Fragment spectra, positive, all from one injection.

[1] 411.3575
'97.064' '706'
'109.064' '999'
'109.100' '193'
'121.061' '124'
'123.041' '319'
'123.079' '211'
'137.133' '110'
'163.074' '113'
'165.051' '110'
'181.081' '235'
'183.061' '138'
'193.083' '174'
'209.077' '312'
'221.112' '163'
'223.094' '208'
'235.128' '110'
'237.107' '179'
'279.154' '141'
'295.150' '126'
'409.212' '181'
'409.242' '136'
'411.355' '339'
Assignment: Tentative composition C29H47O+. This spectrum alone may not be enough to confirm it. Some main peaks are unassigned, so the spectrum may be mixed. Retention 614 s.

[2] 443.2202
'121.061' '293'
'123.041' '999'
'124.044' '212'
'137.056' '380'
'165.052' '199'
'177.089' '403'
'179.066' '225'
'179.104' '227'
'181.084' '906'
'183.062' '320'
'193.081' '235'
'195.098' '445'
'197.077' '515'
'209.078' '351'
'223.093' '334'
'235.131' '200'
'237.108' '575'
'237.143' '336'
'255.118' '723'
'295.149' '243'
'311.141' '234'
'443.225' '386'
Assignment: Candidate ion formulas, none certain: C21H35N2O6S+ 0.08. Retention 705 s.

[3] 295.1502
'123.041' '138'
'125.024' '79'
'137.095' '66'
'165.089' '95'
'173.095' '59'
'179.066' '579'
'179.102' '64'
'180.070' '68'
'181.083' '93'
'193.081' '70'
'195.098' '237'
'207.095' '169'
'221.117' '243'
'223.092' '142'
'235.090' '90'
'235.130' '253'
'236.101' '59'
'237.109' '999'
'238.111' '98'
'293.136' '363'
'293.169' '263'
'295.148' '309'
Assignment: Tentative composition C14H24NaO5+. Retention 712 s.
Structure candidates for C14H24O5 [M+Na]+, most likely first: 1,2-bis[(4S)-2,2-dimethyl-1,3-dioxolan-4-yl]but-3-en-2-ol, C=CC(O)(CC1COC(C)(C)O1)C1COC(C)(C)O1: 0.16; none of these: 0.84
Peak assignments: 237.109 = C11H18NaO4+; 235.130 = C12H20NaO3+; 195.098 = C9H16NaO3+; 181.083 = C8H14NaO3+; 165.089 = C8H14NaO2+; 125.024 = C6H5O3+; 123.041 = C5H8NaO2+

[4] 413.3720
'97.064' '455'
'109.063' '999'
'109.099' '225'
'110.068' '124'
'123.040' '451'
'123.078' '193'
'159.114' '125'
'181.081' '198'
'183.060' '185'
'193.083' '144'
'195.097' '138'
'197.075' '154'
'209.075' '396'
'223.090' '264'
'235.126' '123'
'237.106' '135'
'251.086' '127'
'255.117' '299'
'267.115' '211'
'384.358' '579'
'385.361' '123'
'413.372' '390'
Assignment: Tentative composition C24H49N2O3+. This spectrum alone may not be enough to confirm it. Some main peaks are unassigned, so the spectrum may be mixed. Retention 641 s.

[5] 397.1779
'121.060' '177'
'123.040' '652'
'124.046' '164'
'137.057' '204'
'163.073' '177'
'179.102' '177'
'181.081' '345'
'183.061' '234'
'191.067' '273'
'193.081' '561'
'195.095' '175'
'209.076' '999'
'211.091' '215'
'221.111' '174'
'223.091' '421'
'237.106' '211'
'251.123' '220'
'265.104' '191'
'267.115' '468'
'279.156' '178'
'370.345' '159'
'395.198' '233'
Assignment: Precursor loses C6H10O4 to 251.123. Candidate ion formulas, none certain: C19H29N2O5S+ 0.09. Retention 631 s.

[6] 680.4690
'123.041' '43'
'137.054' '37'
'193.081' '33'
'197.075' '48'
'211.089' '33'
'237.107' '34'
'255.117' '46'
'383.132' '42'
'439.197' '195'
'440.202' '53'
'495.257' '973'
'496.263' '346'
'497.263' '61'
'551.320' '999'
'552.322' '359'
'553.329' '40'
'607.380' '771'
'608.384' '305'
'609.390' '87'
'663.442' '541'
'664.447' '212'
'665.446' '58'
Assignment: Tentative composition C42H67NO4P+. Retention 660 s.

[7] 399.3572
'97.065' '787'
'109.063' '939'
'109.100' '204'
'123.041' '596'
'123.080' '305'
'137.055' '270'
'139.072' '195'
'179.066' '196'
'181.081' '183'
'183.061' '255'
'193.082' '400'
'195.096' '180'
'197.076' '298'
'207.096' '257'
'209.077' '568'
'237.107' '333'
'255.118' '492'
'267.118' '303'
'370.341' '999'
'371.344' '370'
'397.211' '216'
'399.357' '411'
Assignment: Candidate ion formulas, none certain: C23H47N2O3+ 0.45. Retention 625 s.

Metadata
Organism or sample type: Mus musculus
Instrument: maXis
Preparation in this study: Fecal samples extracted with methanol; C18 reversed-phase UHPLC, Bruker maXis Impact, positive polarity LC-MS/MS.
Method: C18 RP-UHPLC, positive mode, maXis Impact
Material: feces
Extract: methanol
Project: SEED Mouse Fecal
Repository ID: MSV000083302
